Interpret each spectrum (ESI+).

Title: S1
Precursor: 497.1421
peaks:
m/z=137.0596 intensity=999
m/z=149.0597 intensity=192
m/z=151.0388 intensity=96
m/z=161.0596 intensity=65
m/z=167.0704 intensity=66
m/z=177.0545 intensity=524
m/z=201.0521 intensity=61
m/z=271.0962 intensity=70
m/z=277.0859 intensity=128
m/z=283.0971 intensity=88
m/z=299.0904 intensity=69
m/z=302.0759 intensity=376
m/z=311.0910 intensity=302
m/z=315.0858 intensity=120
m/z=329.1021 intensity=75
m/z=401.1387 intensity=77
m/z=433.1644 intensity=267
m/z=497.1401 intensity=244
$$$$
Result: By mass alone: 167.0704 C9H11O3+, 137.0596 C8H9O2+. No formula scored well. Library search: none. It comes off at 3.8 min.

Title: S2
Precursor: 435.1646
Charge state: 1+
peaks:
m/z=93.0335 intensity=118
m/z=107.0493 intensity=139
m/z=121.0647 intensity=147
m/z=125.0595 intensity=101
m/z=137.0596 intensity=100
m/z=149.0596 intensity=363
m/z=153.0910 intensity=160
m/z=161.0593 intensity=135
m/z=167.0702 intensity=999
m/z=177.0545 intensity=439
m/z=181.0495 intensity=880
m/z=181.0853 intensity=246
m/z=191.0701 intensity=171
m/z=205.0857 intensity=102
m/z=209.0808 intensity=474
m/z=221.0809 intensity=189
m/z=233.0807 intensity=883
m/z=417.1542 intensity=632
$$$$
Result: Mass differences fit H2O to 417.1542. Fragments: 233.0807 C13H13O4+, 181.0495 C9H9O4+, 167.0702 C9H11O3+. [M+H]+ of C22H26O9; a weak lead is Ciwujiatone, COc1cc(C(=O)C2COC(c3cc(OC)c(O)c(OC)c3)C2CO)cc(OC)c1O or something close to it. It comes off at 3.8 min.
Ranked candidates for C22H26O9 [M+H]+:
  39% Ciwujiatone, COc1cc(C(=O)C2COC(c3cc(OC)c(O)c(OC)c3)C2CO)cc(OC)c1O
  61% other

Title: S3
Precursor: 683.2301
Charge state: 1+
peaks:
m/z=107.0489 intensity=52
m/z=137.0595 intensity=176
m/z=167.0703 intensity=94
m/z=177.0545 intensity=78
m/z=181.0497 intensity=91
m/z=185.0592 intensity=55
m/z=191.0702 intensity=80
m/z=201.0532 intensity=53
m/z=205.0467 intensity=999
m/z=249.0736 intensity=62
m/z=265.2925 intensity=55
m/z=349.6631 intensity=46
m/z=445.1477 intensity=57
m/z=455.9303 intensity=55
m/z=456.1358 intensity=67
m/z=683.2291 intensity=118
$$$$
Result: By mass alone: 167.0703 C9H11O3+, 137.0595 C8H9O2+, 107.0489 C7H7O+. No formula scored well. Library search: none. It comes off at 3.8 min.

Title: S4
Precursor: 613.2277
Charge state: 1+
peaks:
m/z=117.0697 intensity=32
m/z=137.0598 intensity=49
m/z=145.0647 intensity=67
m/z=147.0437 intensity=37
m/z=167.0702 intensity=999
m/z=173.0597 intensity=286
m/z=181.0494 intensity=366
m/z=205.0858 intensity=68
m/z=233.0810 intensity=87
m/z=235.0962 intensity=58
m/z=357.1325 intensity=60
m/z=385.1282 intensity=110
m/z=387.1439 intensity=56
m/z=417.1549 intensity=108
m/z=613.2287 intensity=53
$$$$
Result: Fragment formulas: 385.1282 C21H21O7+, 181.0494 C9H9O4+, 173.0597 C11H9O2+, 167.0702 C9H11O3+. Tentative composition C32H37O12+. Likely class: Furanoid lignans. It comes off at 3.8 min.

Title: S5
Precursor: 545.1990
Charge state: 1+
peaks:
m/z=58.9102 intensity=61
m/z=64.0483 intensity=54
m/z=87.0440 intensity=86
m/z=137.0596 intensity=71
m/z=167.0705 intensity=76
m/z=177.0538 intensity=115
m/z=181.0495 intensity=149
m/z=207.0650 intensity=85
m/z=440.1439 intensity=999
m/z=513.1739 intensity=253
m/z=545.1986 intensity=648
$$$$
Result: Mass differences fit CH4O to 513.1739. Main product ions: 513.1739 C25H30NaO10+, 181.0495 C9H9O4+, 177.0538 C10H9O3+, 87.0440 C4H7O2+. Tentative composition C26H34NaO11+. It comes off at 3.9 min.

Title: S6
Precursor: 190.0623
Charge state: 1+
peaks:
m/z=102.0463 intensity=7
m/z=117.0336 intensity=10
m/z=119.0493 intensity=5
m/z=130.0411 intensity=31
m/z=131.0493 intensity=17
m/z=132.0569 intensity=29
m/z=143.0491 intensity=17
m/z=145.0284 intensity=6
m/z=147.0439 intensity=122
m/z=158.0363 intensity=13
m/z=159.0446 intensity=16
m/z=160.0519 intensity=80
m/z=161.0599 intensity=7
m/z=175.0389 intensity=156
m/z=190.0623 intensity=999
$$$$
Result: Probably not a sample metabolite as such: calcium adduct ion, CaC5H14N2O3+. It comes off at 3.9 min.

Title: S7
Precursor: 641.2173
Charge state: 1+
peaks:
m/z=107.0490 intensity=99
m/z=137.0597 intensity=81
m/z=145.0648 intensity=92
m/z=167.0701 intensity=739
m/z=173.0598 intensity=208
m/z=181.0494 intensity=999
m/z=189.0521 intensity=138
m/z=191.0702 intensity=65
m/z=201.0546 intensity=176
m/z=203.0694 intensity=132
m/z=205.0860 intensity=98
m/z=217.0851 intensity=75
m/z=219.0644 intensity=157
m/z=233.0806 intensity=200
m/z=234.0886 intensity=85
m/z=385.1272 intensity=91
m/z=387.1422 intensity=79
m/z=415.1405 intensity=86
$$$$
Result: By mass alone: 167.0701 C9H11O3+, 137.0597 C8H9O2+, 107.0490 C7H7O+. No formula scored well. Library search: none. It comes off at 3.9 min.

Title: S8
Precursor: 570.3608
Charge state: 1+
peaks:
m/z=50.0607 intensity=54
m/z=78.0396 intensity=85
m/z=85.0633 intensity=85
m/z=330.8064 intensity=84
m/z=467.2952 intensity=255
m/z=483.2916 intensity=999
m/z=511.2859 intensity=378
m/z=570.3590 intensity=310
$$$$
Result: Likely formula C28H53NO9 ([M+Na]+, ion C28H53NNaO9+). Another ion of the same compound would help confirm this. It comes off at 4.0 min.

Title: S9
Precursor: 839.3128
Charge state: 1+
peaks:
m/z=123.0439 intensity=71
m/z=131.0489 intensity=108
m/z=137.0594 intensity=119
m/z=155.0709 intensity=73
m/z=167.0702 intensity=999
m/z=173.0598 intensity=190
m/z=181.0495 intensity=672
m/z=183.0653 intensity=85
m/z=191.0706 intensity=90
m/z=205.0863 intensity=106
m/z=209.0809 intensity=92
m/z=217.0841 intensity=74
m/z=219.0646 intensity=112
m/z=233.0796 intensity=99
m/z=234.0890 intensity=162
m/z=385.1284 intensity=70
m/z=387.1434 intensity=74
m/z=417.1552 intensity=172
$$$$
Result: Fragments: 181.0495 C9H9O4+, 167.0702 C9H11O3+. Likely formula C43H50O17 ([M+H]+, ion C43H51O17+). It comes off at 4.0 min.
Ranked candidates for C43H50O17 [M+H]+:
  7% COc1cc(C(O)C(CO)Oc2c(OC)cc(C3OCC4C(c5cc(OC)c(OC(CO)C(=O)c6cc(OC)c(O)c(OC)c6)c(OC)c5)OCC34)cc2OC)ccc1O (in silico)
  3% COc1cc(C(=O)C(CO)Oc2c(OC)cc(C(O)C(CO)Oc3c(OC)cc(C4OCC5C(c6cc(OC)c(O)c(OC)c6)OCC45)cc3OC)cc2OC)ccc1O (in silico)
  90% other

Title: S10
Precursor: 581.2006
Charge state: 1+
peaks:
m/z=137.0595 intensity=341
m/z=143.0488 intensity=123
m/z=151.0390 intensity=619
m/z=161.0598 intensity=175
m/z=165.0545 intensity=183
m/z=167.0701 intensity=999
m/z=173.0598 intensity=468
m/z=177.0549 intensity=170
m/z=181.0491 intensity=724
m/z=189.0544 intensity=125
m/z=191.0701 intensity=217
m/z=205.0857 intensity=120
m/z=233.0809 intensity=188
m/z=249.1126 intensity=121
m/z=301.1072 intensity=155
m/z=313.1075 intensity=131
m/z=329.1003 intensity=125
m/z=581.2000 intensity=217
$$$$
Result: By mass alone: 167.0701 C9H11O3+, 137.0595 C8H9O2+. Ranked ion formulas (unconfirmed): C31H33O11+ (96% of fragment height). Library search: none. It comes off at 4.0 min.

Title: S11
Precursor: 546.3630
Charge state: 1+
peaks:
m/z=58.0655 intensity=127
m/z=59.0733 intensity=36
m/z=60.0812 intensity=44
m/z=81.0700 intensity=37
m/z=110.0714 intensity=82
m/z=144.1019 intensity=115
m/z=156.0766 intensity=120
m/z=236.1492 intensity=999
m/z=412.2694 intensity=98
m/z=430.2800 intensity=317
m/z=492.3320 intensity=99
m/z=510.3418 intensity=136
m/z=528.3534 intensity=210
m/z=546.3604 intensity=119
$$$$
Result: Mass differences fit H2O to 528.3534, 2 H2O to 510.3418. Fragments: 528.3534 C28H50NO8+, 510.3418 C28H48NO7+, 430.2800 C22H40NO7+, 236.1492 C10H22NO5+, 144.1019 C7H14NO2+, 58.0655 C3H8N+. Tentative composition C28H52NO9+. It comes off at 4.0 min.

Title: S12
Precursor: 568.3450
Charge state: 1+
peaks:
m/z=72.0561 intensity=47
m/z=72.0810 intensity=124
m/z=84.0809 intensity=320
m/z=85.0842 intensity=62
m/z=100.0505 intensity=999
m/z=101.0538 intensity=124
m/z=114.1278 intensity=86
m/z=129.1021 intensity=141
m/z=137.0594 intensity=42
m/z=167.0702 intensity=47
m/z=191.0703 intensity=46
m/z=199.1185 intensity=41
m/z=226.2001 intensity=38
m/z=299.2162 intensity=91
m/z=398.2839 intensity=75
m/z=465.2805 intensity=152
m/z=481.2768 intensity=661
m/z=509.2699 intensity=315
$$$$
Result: By mass alone: 129.1021 C6H13N2O+, 114.1278 C7H16N+, 100.0505 C3H6N3O+, 84.0809 C5H10N+, 72.0810 C4H10N+. No formula scored well. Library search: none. It comes off at 4.0 min.

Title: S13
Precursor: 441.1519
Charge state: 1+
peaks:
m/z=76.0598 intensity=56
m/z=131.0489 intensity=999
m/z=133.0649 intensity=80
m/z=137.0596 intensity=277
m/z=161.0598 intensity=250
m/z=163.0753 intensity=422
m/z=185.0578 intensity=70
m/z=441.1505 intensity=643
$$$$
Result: Assigned ions: 185.0578 C10H10NaO2+, 163.0753 C10H11O2+, 161.0598 C10H9O2+, 137.0596 C8H9O2+, 133.0649 C9H9O+, 131.0489 C9H7O+. Likely formula C22H26O8 ([M+Na]+, ion C22H26NaO8+). It comes off at 4.0 min.

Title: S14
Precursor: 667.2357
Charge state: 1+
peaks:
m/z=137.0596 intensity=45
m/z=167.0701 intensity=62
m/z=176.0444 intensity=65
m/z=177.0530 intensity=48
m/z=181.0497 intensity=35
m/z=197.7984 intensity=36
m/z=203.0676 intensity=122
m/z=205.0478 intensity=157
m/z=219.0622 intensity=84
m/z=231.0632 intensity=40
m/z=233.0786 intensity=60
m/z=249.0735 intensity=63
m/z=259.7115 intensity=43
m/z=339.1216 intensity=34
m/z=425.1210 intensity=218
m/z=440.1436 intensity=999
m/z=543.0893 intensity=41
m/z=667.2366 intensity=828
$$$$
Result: Main product ions: 425.1210 C21H22NaO8+, 219.0622 C10H12NaO4+, 205.0478 C9H10NaO4+, 203.0676 C10H12NaO3+. [M+Na]+ of C33H40O13; a weak lead is COc1cc(C(O)C(CO)Oc2c(OC)cc(C3OCC4C(c5cc(OC)c(O)c(OC)c5)OCC34)cc2OC)cc(OC)c1O or something close to it. Likely class: Furanoid lignans. It comes off at 4.0 min.
Ranked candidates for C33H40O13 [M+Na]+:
  32% COc1cc(C(O)C(CO)Oc2c(OC)cc(C3OCC4C(c5cc(OC)c(O)c(OC)c5)OCC34)cc2OC)cc(OC)c1O
  21% COc1cc(C2OCC3C(c4cc(OC)c(OC(CO)C(O)c5ccc(OC)c(O)c5OC)c(OC)c4)OCC23)cc(OC)c1O
  47% other

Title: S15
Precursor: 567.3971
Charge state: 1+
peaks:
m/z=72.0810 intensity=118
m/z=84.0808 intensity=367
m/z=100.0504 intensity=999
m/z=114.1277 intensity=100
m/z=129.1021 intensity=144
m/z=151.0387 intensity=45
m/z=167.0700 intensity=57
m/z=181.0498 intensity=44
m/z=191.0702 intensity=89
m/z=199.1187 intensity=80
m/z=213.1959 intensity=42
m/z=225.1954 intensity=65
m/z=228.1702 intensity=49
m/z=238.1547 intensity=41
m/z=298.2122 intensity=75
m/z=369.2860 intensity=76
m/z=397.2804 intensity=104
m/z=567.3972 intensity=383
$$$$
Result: By mass alone: 129.1021 C6H13N2O+, 114.1277 C7H16N+, 100.0504 C3H6N3O+, 84.0808 C5H10N+, 72.0810 C4H10N+. No formula scored well. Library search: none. It comes off at 4.0 min.

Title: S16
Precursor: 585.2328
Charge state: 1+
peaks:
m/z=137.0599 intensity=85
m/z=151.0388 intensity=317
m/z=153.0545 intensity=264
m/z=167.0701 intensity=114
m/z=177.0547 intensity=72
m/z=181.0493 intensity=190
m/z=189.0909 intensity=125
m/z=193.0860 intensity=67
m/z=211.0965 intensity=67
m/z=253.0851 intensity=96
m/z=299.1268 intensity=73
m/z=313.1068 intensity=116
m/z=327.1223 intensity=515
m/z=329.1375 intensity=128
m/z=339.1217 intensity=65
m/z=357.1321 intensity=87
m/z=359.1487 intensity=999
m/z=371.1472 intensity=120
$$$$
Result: Main product ions: 359.1487 C20H23O6+, 327.1223 C19H19O5+, 153.0545 C8H9O3+, 151.0388 C8H7O3+. Likely formula C31H36O11 ([M+H]+, ion C31H37O11+). It comes off at 4.0 min.
Ranked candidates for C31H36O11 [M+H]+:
  17% COc1cc(C(=O)C(CO)Oc2c(OC)cc(C3Oc4c(OC)cc(CCCO)cc4C3CO)cc2OC)ccc1O (in silico)
  3% COC1=CC2(C=C(OC)C1=O)C(CO)C(c1ccc(O)c(OC)c1)OC2C(CO)Oc1ccc(C=CCO)cc1OC
  80% other

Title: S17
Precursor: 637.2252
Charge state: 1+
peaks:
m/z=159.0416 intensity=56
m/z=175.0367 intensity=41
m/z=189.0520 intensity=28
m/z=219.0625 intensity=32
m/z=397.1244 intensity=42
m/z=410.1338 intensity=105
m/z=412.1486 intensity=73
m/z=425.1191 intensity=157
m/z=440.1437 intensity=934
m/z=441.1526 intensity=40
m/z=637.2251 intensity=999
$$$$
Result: Fragment formulas: 441.1526 C22H26NaO8+, 175.0367 C8H8NaO3+, 159.0416 C8H8NaO2+. [M+Na]+ of C32H38O12; a weak lead is COc1ccc(C(O)C(CO)Oc2c(OC)cc(C3OCC4C(c5cc(OC)c(O)c(OC)c5)OCC34)cc2OC)cc1O or something close to it. Likely class: Furanoid lignans. It comes off at 4.1 min.
Ranked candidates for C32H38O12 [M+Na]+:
  30% buddlenol C, COc1cc(C(O)C(CO)Oc2c(OC)cc(C3OCC4C(c5cc(OC)c(O)c(OC)c5)OCC34)cc2OC)ccc1O
  11% COc1cc(C(O)C(OC)Oc2c(OC)cc(C3OCC4C(c5cc(OC)c(O)c(OC)c5)OCC34)cc2OC)ccc1O
  7% COc1cc(C2OCC3C(c4cc(OC)c(OC(CO)C(O)c5cccc(O)c5OC)c(OC)c4)OCC23)cc(OC)c1O
  7% COc1ccc(C(O)C(CO)Oc2c(OC)cc(C3OCC4C(c5cc(OC)c(O)c(OC)c5)OCC34)cc2OC)cc1O
  3% COc1cc(C(O)C(CO)Oc2c(OC)cc(C3OC(c4cc(OC)c(O)c(OC)c4)C4COCC34)cc2OC)ccc1O
  42% other

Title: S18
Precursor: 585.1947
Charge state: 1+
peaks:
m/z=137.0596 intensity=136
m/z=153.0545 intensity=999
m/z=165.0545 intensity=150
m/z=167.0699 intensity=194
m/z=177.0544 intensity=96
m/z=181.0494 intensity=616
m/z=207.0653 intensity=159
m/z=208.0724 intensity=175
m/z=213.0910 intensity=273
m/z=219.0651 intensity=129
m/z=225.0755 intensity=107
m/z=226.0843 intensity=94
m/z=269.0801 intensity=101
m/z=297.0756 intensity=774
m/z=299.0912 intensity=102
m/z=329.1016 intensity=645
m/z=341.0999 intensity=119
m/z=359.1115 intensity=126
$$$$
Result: By mass alone: 153.0545 C8H9O3+, 137.0596 C8H9O2+. No formula scored well. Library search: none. It comes off at 4.1 min.

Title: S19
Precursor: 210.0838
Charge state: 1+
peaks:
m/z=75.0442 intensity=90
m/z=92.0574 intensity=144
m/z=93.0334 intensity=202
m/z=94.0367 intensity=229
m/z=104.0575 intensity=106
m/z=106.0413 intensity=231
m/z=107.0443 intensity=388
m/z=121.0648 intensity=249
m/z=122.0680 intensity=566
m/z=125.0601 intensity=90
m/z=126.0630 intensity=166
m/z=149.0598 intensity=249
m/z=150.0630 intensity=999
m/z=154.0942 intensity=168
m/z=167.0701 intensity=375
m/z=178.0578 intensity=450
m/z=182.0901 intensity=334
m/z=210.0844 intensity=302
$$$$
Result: Mass differences fit CH4O to 178.0578, C2H4O2 to 150.0630. The ion is C11H13O4+. What was isolated is the M+1 isotope of that ion. It comes off at 4.2 min.

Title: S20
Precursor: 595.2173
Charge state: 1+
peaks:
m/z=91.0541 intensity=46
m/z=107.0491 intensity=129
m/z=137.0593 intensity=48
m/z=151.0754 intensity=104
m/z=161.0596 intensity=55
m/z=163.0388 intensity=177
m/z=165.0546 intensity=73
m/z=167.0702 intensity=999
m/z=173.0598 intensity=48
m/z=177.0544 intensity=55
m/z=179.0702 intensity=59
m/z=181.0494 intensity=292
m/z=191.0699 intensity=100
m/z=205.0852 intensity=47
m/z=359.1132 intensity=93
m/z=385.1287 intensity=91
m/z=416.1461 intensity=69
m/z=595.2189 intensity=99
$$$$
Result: Peaks explained: 181.0494 C9H9O4+, 167.0702 C9H11O3+, 163.0388 C9H7O3+. Tentative composition C32H35O11+. It comes off at 4.2 min.

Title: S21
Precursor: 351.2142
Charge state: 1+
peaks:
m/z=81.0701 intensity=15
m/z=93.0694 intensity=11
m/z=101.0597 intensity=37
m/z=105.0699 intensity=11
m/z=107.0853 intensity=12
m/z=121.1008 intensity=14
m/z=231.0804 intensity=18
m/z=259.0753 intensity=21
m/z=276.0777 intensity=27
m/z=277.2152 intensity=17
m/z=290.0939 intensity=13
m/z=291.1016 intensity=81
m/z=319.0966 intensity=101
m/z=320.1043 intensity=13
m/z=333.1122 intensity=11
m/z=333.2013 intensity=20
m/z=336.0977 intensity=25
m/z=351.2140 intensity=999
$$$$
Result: Tentative composition C18H32NaO5+. This scan alone may not settle the call. It comes off at 4.2 min.

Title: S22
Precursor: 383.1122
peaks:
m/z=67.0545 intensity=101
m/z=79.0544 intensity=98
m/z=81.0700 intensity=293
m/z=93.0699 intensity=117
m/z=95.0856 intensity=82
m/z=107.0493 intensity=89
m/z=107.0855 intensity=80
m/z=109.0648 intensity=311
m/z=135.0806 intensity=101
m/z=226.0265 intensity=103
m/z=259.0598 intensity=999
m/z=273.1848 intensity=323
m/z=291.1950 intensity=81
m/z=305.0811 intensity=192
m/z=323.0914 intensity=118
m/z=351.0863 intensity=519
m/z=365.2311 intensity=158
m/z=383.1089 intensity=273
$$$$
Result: Mass differences fit CH4O to 351.0863, C2H4O2 to 323.0914. Main product ions: 351.0863 C20H15O6+, 259.0598 C14H11O5+, 109.0648 C7H9O+. Tentative composition C21H19O7+. It comes off at 4.3 min.

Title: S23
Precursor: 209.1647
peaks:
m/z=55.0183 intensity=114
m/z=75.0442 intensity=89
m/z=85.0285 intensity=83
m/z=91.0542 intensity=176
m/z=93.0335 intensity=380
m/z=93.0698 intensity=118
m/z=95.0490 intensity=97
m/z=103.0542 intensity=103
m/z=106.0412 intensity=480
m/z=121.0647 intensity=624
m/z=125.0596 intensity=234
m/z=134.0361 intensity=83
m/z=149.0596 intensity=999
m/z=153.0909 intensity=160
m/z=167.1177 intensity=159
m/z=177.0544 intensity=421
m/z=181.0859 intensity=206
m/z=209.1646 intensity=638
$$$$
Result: Mass differences fit C3H6 to 167.1177. Tentative composition C12H21N2O+. Another ion of the same compound would help confirm this. It comes off at 4.3 min.

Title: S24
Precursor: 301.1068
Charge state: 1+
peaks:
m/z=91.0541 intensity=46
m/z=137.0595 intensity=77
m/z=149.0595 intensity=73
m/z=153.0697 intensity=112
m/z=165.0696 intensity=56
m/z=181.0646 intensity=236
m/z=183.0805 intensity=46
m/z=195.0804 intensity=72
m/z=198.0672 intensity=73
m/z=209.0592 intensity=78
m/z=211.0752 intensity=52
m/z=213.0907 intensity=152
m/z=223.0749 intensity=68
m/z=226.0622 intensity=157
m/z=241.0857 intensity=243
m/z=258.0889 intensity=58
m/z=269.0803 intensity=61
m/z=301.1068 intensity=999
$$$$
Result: Mass differences fit CH4O to 269.0803, C2H4O2 to 241.0857. Assigned ions: 241.0857 C15H13O3+, 213.0907 C14H13O2+, 209.0592 C14H9O2+, 181.0646 C13H9O+, 153.0697 C12H9+, 137.0595 C8H9O2+. [M+H]+ of C17H16O5; a weak lead is COc1cc(C=Cc2cc(C=O)c(O)c(OC)c2)ccc1O or something close to it. Likely class: Stilbenes. It comes off at 4.3 min.
Ranked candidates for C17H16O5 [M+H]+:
  36% COc1cc(C=Cc2cc(C=O)c(O)c(OC)c2)ccc1O
  11% 2,3-bis(4-hydroxy-3-methoxyphenyl)prop-2-enal, COc1cc(C=C(C=O)c2ccc(O)c(OC)c2)ccc1O
  5% COc1cc(C=Cc2cc(C=O)cc(OC)c2O)ccc1O (in silico)
  3% COc1cc(C=Cc2ccc(O)c(OC)c2C=O)ccc1O
  45% other

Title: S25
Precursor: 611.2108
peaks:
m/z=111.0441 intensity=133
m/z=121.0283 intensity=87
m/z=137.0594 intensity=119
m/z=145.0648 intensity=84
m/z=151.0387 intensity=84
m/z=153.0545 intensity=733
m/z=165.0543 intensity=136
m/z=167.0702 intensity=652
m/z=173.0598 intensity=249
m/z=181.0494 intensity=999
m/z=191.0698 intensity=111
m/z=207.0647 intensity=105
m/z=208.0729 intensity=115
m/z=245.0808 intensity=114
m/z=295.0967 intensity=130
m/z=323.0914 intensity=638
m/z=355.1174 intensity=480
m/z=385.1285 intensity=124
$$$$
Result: Main product ions: 181.0494 C9H9O4+, 167.0702 C9H11O3+, 153.0545 C8H9O3+. Likely formula C32H34O12 ([M+H]+, ion C32H35O12+). It comes off at 4.3 min.
Ranked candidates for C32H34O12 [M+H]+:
  12% COc1cc(C(=O)C(CO)Oc2c(OC)cc(C3Oc4c(OC)cc(C=CC=O)cc4C3CO)cc2OC)cc(OC)c1O (in silico)
  88% other

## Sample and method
Source given for the study: environmental samples
Instrument: Q Exactive
Method: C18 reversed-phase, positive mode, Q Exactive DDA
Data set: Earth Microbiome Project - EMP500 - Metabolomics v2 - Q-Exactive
